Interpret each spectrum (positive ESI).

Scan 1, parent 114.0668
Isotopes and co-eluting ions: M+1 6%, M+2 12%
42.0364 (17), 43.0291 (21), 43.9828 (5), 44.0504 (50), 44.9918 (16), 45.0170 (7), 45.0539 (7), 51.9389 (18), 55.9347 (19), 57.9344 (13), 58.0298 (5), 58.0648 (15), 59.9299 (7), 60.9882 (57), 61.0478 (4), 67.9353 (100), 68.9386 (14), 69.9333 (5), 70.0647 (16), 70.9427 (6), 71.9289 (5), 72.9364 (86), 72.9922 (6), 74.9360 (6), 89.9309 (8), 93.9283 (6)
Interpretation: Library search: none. No confident formula. Low-mass fragments fit 70.0647 C4H8N+, 58.0648 C3H8N+, 44.0504 C2H6N+. Possible markers: 70.0647 (proline immonium). Retention time: 9.9 min. Collision energy 30.

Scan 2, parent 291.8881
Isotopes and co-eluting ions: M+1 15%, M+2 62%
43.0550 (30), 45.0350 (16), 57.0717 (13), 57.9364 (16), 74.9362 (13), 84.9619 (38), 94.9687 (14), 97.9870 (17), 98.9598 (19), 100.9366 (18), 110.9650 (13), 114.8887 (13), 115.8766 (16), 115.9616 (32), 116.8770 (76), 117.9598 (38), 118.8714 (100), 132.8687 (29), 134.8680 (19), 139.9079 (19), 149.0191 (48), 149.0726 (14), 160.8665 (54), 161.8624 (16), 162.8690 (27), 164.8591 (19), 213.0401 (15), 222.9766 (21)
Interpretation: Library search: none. No confident formula. Low-mass fragments fit 43.0550 C3H7+. Retention time: 9.6 min. Collision energy 30.

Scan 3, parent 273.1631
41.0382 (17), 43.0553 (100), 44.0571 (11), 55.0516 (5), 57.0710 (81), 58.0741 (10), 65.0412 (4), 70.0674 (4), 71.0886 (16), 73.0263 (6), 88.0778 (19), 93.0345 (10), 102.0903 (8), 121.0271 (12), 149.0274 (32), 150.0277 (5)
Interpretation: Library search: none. No confident formula. Low-mass fragments fit 57.0710 C4H9+, 43.0553 C3H7+, 41.0382 C3H5+. Retention time: 9.4 min. Collision energy 30.

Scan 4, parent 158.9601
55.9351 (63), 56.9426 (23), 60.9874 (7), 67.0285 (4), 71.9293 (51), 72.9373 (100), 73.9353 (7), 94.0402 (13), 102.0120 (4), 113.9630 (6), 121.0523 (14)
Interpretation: Likely inorganic or metal-containing ion. Retention time: 9.8 min. Collision energy 30.

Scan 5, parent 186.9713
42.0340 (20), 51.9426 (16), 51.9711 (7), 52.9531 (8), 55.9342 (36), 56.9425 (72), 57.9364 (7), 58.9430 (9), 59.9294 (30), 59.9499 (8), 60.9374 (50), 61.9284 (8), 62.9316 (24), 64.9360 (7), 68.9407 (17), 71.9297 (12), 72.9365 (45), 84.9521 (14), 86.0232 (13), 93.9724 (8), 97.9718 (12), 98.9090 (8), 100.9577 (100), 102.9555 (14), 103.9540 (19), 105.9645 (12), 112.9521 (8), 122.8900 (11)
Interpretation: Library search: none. No confident formula. Retention time: 9.9 min. Collision energy 30.

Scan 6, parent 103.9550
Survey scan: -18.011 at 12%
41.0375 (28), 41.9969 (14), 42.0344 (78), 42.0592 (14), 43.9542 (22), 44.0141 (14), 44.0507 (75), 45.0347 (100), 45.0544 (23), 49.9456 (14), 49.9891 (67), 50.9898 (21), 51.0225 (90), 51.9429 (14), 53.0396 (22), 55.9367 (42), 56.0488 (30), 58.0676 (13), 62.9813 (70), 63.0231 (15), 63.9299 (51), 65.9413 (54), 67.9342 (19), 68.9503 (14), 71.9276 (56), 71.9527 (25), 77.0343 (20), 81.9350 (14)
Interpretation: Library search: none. No confident formula. Mass differences fit 2 H2O to 67.9342. Retention time: 9.9 min. Collision energy 30.

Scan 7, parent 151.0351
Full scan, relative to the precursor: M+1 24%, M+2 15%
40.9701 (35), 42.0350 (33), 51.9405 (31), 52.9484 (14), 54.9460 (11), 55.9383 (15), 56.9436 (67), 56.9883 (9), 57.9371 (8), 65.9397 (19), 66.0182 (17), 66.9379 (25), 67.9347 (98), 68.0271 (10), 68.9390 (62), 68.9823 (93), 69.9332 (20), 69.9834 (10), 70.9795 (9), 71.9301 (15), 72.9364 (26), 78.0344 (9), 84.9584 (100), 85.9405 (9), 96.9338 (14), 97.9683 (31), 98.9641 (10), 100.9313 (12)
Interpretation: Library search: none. No confident formula. Retention time: 9.7 min. Collision energy 30.

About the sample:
MS platform: Agilent 6530 QTOF
Study design: Male mice were fed a low-fat diet, a high-fat diet, or a high-fat diet followed by reversal to low-fat diet. Serum metabolomes and lipidomes were profiled to test whether obesity and weight loss cause reversible metabolic changes.
Method: metabolomics, positive mode, reversed phase C18, Agilent 6530 QTOF
Run type: pooled QC
Run details: material: Blood (serum); chromatography: Reversed phase; Agilent ZORBAX Eclipse Plus C18 (50 x 2.1mm,1.8um)
Title: A multi-omic census reveals obesity-associated microRNA miR-let-7 as novel instigator of adipose mitochondrial dysfunction and of intergenerational metabolic decline.
